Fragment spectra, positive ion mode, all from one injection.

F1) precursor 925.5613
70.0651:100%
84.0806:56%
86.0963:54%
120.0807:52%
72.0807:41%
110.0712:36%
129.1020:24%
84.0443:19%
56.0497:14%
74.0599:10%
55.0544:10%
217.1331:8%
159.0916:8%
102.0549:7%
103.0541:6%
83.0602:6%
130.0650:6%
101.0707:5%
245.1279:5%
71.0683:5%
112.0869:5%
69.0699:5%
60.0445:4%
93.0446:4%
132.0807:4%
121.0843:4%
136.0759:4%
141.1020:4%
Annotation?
Fragments with one fitting formula: 159.0916 C10H11N2+, 130.0650 C9H8N+, 110.0712 C5H8N3+, 103.0541 C8H7+, 102.0549 C4H8NO2+, 86.0963 C5H12N+, 84.0806 C5H10N+, 84.0443 C4H6NO+, 83.0602 C4H7N2+, 74.0599 C3H8NO+, 72.0807 C4H10N+, 70.0651 C4H8N+, 56.0497 C3H6N+, 55.0544 C4H7+. Possible markers: 110.0712 (histidine immonium), 86.0963 (leucine or isoleucine immonium), 84.0806 (lysine or pipecolate immonium). Formula: undetermined. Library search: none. Observed at 298 s.

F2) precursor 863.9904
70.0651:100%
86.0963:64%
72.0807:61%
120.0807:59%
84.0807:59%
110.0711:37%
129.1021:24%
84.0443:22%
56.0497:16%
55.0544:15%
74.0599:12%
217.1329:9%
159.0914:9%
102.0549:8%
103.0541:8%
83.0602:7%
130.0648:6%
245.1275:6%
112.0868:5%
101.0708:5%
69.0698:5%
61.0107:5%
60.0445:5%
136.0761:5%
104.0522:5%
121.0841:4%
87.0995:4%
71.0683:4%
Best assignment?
Fragments with one fitting formula: 159.0914 C10H11N2+, 130.0648 C9H8N+, 112.0868 C5H10N3+, 110.0711 C5H8N3+, 103.0541 C8H7+, 102.0549 C4H8NO2+, 101.0708 C4H9N2O+, 86.0963 C5H12N+, 84.0807 C5H10N+, 84.0443 C4H6NO+, 83.0602 C4H7N2+, 74.0599 C3H8NO+, 72.0807 C4H10N+, 70.0651 C4H8N+, 56.0497 C3H6N+, 55.0544 C4H7+. Possible markers: 110.0711 (histidine immonium), 86.0963 (leucine or isoleucine immonium), 84.0807 (lysine or pipecolate immonium). Formula: undetermined. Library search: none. Observed at 299 s.

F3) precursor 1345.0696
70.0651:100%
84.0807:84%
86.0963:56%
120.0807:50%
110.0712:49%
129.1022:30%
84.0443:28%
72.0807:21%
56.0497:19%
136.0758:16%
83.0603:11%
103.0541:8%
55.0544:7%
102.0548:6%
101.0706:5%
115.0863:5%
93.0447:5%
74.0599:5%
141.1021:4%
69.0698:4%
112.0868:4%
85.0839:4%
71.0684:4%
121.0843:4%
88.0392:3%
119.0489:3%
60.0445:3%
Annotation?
Fragments with one fitting formula: 136.0758 C8H10NO+, 115.0863 C5H11N2O+, 110.0712 C5H8N3+, 103.0541 C8H7+, 102.0548 C4H8NO2+, 101.0706 C4H9N2O+, 93.0447 C5H5N2+, 86.0963 C5H12N+, 84.0807 C5H10N+, 84.0443 C4H6NO+, 83.0603 C4H7N2+, 72.0807 C4H10N+, 70.0651 C4H8N+, 56.0497 C3H6N+, 55.0544 C4H7+. Possible markers: 136.0758 (tyrosine immonium), 110.0712 (histidine immonium), 86.0963 (leucine or isoleucine immonium). Formula: undetermined. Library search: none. Observed at 300 s.

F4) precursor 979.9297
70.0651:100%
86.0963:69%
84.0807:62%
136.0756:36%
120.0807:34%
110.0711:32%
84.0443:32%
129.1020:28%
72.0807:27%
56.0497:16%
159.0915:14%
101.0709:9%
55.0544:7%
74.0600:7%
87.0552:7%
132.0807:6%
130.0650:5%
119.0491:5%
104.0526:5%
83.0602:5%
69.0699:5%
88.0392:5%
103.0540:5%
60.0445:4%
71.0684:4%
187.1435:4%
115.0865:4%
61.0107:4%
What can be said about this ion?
Fragments with one fitting formula: 159.0915 C10H11N2+, 136.0756 C8H10NO+, 132.0807 C9H10N+, 130.0650 C9H8N+, 110.0711 C5H8N3+, 101.0709 C4H9N2O+, 87.0552 C3H7N2O+, 86.0963 C5H12N+, 84.0807 C5H10N+, 84.0443 C4H6NO+, 83.0602 C4H7N2+, 74.0600 C3H8NO+, 72.0807 C4H10N+, 70.0651 C4H8N+, 69.0699 C5H9+, 56.0497 C3H6N+, 55.0544 C4H7+. Possible markers: 136.0756 (tyrosine immonium), 110.0711 (histidine immonium), 86.0963 (leucine or isoleucine immonium). Formula: undetermined. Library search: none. Observed at 299 s.

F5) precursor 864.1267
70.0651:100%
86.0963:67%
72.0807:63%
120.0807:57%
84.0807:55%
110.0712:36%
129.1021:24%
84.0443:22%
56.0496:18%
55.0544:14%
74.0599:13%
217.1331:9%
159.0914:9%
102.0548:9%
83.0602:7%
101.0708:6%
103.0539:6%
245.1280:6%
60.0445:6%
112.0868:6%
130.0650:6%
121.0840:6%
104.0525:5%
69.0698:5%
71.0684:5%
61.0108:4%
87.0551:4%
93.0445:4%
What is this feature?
Fragments with one fitting formula: 159.0914 C10H11N2+, 130.0650 C9H8N+, 112.0868 C5H10N3+, 110.0712 C5H8N3+, 103.0539 C8H7+, 102.0548 C4H8NO2+, 101.0708 C4H9N2O+, 86.0963 C5H12N+, 84.0807 C5H10N+, 84.0443 C4H6NO+, 83.0602 C4H7N2+, 74.0599 C3H8NO+, 72.0807 C4H10N+, 70.0651 C4H8N+, 60.0445 C2H6NO+, 56.0496 C3H6N+, 55.0544 C4H7+. Possible markers: 110.0712 (histidine immonium), 86.0963 (leucine or isoleucine immonium), 84.0807 (lysine or pipecolate immonium). Formula: undetermined. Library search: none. Observed at 300 s.

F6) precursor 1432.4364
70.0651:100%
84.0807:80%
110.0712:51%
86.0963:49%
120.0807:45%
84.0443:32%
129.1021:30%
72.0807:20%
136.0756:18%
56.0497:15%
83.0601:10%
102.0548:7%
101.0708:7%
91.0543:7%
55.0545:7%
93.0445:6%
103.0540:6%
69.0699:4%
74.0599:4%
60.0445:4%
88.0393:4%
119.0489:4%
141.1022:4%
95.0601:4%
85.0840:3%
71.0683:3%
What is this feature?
Fragments with one fitting formula: 136.0756 C8H10NO+, 110.0712 C5H8N3+, 103.0540 C8H7+, 102.0548 C4H8NO2+, 101.0708 C4H9N2O+, 93.0445 C5H5N2+, 91.0543 C7H7+, 86.0963 C5H12N+, 84.0807 C5H10N+, 84.0443 C4H6NO+, 83.0601 C4H7N2+, 72.0807 C4H10N+, 70.0651 C4H8N+, 56.0497 C3H6N+, 55.0545 C4H7+. Possible markers: 136.0756 (tyrosine immonium), 110.0712 (histidine immonium), 86.0963 (leucine or isoleucine immonium). Formula: undetermined. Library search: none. Observed at 300 s.

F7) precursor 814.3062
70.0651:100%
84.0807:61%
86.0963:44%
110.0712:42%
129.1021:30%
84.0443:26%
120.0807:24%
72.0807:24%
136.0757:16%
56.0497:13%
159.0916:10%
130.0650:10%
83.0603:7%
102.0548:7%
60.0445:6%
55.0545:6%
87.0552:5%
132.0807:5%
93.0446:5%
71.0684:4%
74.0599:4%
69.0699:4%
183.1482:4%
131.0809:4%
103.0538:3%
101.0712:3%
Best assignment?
Fragments with one fitting formula: 159.0916 C10H11N2+, 136.0757 C8H10NO+, 130.0650 C9H8N+, 110.0712 C5H8N3+, 102.0548 C4H8NO2+, 87.0552 C3H7N2O+, 86.0963 C5H12N+, 84.0807 C5H10N+, 84.0443 C4H6NO+, 83.0603 C4H7N2+, 72.0807 C4H10N+, 70.0651 C4H8N+, 60.0445 C2H6NO+, 56.0497 C3H6N+, 55.0545 C4H7+. Possible markers: 136.0757 (tyrosine immonium), 110.0712 (histidine immonium), 86.0963 (leucine or isoleucine immonium). Formula: undetermined. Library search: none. Observed at 297 s.

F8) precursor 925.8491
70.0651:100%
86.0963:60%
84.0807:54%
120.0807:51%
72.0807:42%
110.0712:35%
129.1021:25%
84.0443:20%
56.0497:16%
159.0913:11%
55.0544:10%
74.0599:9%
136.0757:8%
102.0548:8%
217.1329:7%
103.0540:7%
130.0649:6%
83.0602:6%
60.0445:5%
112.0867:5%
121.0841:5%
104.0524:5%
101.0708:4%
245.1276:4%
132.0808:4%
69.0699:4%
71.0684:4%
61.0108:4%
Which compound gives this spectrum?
Fragments with one fitting formula: 159.0913 C10H11N2+, 136.0757 C8H10NO+, 130.0649 C9H8N+, 112.0867 C5H10N3+, 110.0712 C5H8N3+, 103.0540 C8H7+, 102.0548 C4H8NO2+, 86.0963 C5H12N+, 84.0807 C5H10N+, 84.0443 C4H6NO+, 83.0602 C4H7N2+, 74.0599 C3H8NO+, 72.0807 C4H10N+, 70.0651 C4H8N+, 60.0445 C2H6NO+, 56.0497 C3H6N+, 55.0544 C4H7+. Possible markers: 110.0712 (histidine immonium), 86.0963 (leucine or isoleucine immonium), 84.0807 (lysine or pipecolate immonium). Formula: undetermined. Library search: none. Observed at 299 s.

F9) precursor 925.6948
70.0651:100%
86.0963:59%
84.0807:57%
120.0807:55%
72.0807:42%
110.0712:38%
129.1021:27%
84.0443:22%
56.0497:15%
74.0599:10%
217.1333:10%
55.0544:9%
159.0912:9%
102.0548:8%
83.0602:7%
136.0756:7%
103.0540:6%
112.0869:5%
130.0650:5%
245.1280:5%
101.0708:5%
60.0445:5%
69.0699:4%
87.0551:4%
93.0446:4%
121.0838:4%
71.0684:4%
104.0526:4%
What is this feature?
Fragments with one fitting formula: 159.0912 C10H11N2+, 136.0756 C8H10NO+, 130.0650 C9H8N+, 112.0869 C5H10N3+, 110.0712 C5H8N3+, 103.0540 C8H7+, 102.0548 C4H8NO2+, 86.0963 C5H12N+, 84.0807 C5H10N+, 84.0443 C4H6NO+, 83.0602 C4H7N2+, 74.0599 C3H8NO+, 72.0807 C4H10N+, 70.0651 C4H8N+, 56.0497 C3H6N+, 55.0544 C4H7+. Possible markers: 110.0712 (histidine immonium), 86.0963 (leucine or isoleucine immonium), 84.0807 (lysine or pipecolate immonium). Formula: undetermined. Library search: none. Observed at 298 s.

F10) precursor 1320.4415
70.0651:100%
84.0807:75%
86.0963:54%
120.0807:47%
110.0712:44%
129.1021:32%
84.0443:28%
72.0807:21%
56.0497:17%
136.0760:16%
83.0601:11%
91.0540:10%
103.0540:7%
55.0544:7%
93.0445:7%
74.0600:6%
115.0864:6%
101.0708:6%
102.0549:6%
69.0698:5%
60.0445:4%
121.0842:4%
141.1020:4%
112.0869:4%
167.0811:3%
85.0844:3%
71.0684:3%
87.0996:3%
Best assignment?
Fragments with one fitting formula: 136.0760 C8H10NO+, 115.0864 C5H11N2O+, 110.0712 C5H8N3+, 103.0540 C8H7+, 102.0549 C4H8NO2+, 101.0708 C4H9N2O+, 93.0445 C5H5N2+, 91.0540 C7H7+, 86.0963 C5H12N+, 84.0807 C5H10N+, 84.0443 C4H6NO+, 83.0601 C4H7N2+, 74.0600 C3H8NO+, 72.0807 C4H10N+, 70.0651 C4H8N+, 69.0698 C5H9+, 56.0497 C3H6N+, 55.0544 C4H7+. Possible markers: 136.0760 (tyrosine immonium), 110.0712 (histidine immonium), 86.0963 (leucine or isoleucine immonium). Formula: undetermined. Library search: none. Observed at 298 s.

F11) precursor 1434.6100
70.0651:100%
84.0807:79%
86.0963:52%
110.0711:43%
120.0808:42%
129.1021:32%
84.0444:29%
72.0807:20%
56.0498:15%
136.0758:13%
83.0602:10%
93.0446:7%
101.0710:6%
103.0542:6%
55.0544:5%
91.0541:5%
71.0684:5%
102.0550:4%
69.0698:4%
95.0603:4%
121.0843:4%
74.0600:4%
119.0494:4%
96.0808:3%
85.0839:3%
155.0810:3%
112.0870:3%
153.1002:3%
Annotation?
Fragments with one fitting formula: 136.0758 C8H10NO+, 110.0711 C5H8N3+, 103.0542 C8H7+, 101.0710 C4H9N2O+, 93.0446 C5H5N2+, 91.0541 C7H7+, 86.0963 C5H12N+, 84.0807 C5H10N+, 84.0444 C4H6NO+, 83.0602 C4H7N2+, 72.0807 C4H10N+, 70.0651 C4H8N+, 56.0498 C3H6N+, 55.0544 C4H7+. Possible markers: 110.0711 (histidine immonium), 86.0963 (leucine or isoleucine immonium), 84.0807 (lysine or pipecolate immonium). Formula: undetermined. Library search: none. Observed at 297 s.

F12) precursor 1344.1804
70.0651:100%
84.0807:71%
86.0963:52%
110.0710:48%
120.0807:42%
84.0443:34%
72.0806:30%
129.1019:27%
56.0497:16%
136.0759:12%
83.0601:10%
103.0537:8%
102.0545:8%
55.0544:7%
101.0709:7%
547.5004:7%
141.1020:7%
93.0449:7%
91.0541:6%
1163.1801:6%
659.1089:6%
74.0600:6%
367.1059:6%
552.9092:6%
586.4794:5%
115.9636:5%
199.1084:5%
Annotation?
Fragments with one fitting formula: 141.1020 C7H13N2O+, 136.0759 C8H10NO+, 110.0710 C5H8N3+, 103.0537 C8H7+, 102.0545 C4H8NO2+, 101.0709 C4H9N2O+, 93.0449 C5H5N2+, 91.0541 C7H7+, 86.0963 C5H12N+, 84.0807 C5H10N+, 84.0443 C4H6NO+, 83.0601 C4H7N2+, 74.0600 C3H8NO+, 72.0806 C4H10N+, 70.0651 C4H8N+, 56.0497 C3H6N+, 55.0544 C4H7+. Possible markers: 110.0710 (histidine immonium), 86.0963 (leucine or isoleucine immonium), 84.0807 (lysine or pipecolate immonium). Formula: undetermined. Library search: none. Observed at 298 s.

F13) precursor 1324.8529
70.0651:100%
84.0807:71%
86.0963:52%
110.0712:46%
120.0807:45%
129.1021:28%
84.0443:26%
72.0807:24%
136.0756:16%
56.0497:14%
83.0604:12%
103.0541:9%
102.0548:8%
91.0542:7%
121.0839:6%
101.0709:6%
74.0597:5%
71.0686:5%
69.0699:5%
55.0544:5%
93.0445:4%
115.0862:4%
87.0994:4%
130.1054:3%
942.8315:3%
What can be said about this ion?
Fragments with one fitting formula: 136.0756 C8H10NO+, 110.0712 C5H8N3+, 103.0541 C8H7+, 102.0548 C4H8NO2+, 101.0709 C4H9N2O+, 91.0542 C7H7+, 86.0963 C5H12N+, 84.0807 C5H10N+, 84.0443 C4H6NO+, 83.0604 C4H7N2+, 74.0597 C3H8NO+, 72.0807 C4H10N+, 70.0651 C4H8N+, 56.0497 C3H6N+. Possible markers: 136.0756 (tyrosine immonium), 110.0712 (histidine immonium), 86.0963 (leucine or isoleucine immonium). Formula: undetermined. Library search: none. Observed at 297 s.

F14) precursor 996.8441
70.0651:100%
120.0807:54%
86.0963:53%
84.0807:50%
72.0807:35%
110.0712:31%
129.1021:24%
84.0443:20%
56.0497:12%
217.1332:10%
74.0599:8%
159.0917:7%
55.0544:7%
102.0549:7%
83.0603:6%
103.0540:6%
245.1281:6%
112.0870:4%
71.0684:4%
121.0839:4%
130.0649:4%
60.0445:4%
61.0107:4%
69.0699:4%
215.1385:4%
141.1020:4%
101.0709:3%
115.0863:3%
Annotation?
Fragments with one fitting formula: 159.0917 C10H11N2+, 110.0712 C5H8N3+, 103.0540 C8H7+, 102.0549 C4H8NO2+, 86.0963 C5H12N+, 84.0807 C5H10N+, 84.0443 C4H6NO+, 83.0603 C4H7N2+, 74.0599 C3H8NO+, 72.0807 C4H10N+, 70.0651 C4H8N+, 56.0497 C3H6N+, 55.0544 C4H7+. Possible markers: 110.0712 (histidine immonium), 86.0963 (leucine or isoleucine immonium), 84.0807 (lysine or pipecolate immonium). Formula: undetermined. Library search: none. Observed at 300 s.

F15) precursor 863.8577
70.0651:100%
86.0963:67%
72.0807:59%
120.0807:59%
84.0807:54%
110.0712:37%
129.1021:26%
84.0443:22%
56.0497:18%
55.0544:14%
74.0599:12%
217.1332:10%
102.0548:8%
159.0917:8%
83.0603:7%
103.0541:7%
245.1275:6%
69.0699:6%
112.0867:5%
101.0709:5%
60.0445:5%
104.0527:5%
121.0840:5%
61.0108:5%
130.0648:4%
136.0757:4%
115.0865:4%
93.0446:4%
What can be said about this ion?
Fragments with one fitting formula: 159.0917 C10H11N2+, 112.0867 C5H10N3+, 110.0712 C5H8N3+, 103.0541 C8H7+, 102.0548 C4H8NO2+, 101.0709 C4H9N2O+, 86.0963 C5H12N+, 84.0807 C5H10N+, 84.0443 C4H6NO+, 83.0603 C4H7N2+, 74.0599 C3H8NO+, 72.0807 C4H10N+, 70.0651 C4H8N+, 69.0699 C5H9+, 60.0445 C2H6NO+, 56.0497 C3H6N+, 55.0544 C4H7+. Possible markers: 110.0712 (histidine immonium), 86.0963 (leucine or isoleucine immonium), 84.0807 (lysine or pipecolate immonium). Formula: undetermined. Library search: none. Observed at 299 s.

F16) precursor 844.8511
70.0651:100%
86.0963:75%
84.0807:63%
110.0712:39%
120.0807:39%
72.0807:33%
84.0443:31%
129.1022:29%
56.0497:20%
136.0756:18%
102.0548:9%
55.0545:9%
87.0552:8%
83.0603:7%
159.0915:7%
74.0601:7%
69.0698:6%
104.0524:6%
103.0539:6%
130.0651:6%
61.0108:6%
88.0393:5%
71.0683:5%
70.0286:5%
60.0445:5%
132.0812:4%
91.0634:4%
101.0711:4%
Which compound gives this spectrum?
Fragments with one fitting formula: 159.0915 C10H11N2+, 136.0756 C8H10NO+, 130.0651 C9H8N+, 110.0712 C5H8N3+, 103.0539 C8H7+, 102.0548 C4H8NO2+, 88.0393 C3H6NO2+, 87.0552 C3H7N2O+, 86.0963 C5H12N+, 84.0807 C5H10N+, 84.0443 C4H6NO+, 83.0603 C4H7N2+, 74.0601 C3H8NO+, 72.0807 C4H10N+, 70.0651 C4H8N+, 70.0286 C3H4NO+, 69.0698 C5H9+, 56.0497 C3H6N+, 55.0545 C4H7+. Possible markers: 136.0756 (tyrosine immonium), 110.0712 (histidine immonium), 86.0963 (leucine or isoleucine immonium). Formula: undetermined. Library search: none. Observed at 298 s.

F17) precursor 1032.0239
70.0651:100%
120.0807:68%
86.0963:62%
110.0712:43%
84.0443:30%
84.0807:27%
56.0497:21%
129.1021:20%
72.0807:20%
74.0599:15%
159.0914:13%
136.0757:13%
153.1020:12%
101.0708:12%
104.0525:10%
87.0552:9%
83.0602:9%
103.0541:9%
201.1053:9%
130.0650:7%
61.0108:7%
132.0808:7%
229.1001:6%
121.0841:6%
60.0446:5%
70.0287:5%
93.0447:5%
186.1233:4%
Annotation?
Fragments with one fitting formula: 159.0914 C10H11N2+, 153.1020 C8H13N2O+, 136.0757 C8H10NO+, 132.0808 C9H10N+, 130.0650 C9H8N+, 110.0712 C5H8N3+, 103.0541 C8H7+, 101.0708 C4H9N2O+, 87.0552 C3H7N2O+, 86.0963 C5H12N+, 84.0807 C5H10N+, 84.0443 C4H6NO+, 83.0602 C4H7N2+, 74.0599 C3H8NO+, 72.0807 C4H10N+, 70.0651 C4H8N+, 60.0446 C2H6NO+, 56.0497 C3H6N+. Possible markers: 110.0712 (histidine immonium), 86.0963 (leucine or isoleucine immonium), 84.0807 (lysine or pipecolate immonium). Formula: undetermined. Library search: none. Observed at 300 s.

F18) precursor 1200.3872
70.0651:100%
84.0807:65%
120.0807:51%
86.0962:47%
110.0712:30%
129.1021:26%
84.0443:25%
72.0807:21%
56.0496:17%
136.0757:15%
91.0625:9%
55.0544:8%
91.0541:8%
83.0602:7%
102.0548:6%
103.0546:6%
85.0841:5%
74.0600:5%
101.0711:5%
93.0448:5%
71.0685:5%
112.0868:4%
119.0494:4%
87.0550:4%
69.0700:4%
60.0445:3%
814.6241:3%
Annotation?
Fragments with one fitting formula: 136.0757 C8H10NO+, 110.0712 C5H8N3+, 103.0546 C8H7+, 102.0548 C4H8NO2+, 101.0711 C4H9N2O+, 93.0448 C5H5N2+, 91.0541 C7H7+, 86.0962 C5H12N+, 84.0807 C5H10N+, 84.0443 C4H6NO+, 83.0602 C4H7N2+, 74.0600 C3H8NO+, 72.0807 C4H10N+, 70.0651 C4H8N+, 56.0496 C3H6N+, 55.0544 C4H7+. Possible markers: 136.0757 (tyrosine immonium), 110.0712 (histidine immonium), 86.0962 (leucine or isoleucine immonium). Formula: undetermined. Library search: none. Observed at 298 s.

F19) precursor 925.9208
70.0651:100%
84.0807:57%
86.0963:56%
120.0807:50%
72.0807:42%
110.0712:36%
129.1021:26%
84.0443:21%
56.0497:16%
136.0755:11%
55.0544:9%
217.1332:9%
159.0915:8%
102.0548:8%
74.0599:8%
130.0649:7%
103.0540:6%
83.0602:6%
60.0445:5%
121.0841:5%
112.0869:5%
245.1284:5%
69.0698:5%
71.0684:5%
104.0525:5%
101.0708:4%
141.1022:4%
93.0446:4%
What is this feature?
Fragments with one fitting formula: 159.0915 C10H11N2+, 136.0755 C8H10NO+, 130.0649 C9H8N+, 110.0712 C5H8N3+, 103.0540 C8H7+, 102.0548 C4H8NO2+, 86.0963 C5H12N+, 84.0807 C5H10N+, 84.0443 C4H6NO+, 83.0602 C4H7N2+, 74.0599 C3H8NO+, 72.0807 C4H10N+, 70.0651 C4H8N+, 60.0445 C2H6NO+, 56.0497 C3H6N+, 55.0544 C4H7+. Possible markers: 110.0712 (histidine immonium), 86.0963 (leucine or isoleucine immonium), 84.0807 (lysine or pipecolate immonium). Formula: undetermined. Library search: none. Observed at 299 s.

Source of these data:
Sample origin: Mus musculus
Instrument: Q Exactive
Material: liver
Extract: 70% methanol
Study: BAAT knockout mouse metabolome
Repository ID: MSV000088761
